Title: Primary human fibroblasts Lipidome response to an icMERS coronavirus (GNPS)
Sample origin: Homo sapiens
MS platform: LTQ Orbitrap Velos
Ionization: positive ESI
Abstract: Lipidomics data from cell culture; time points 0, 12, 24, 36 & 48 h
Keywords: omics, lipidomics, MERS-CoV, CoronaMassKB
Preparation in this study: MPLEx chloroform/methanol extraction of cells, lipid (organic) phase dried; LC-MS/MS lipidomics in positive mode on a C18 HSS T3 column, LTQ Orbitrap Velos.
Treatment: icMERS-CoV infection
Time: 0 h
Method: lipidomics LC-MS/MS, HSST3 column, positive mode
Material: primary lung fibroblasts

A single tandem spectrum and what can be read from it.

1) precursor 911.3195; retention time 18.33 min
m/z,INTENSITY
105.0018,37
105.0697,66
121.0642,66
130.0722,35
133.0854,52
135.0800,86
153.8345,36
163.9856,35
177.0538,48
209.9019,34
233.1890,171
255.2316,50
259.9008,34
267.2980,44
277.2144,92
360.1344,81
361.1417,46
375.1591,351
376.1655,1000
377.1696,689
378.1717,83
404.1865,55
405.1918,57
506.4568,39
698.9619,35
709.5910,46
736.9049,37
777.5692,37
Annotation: Small ions: 135.0800 C9H11O+, 133.0854 C6H13O3+, 105.0697 C8H9+.
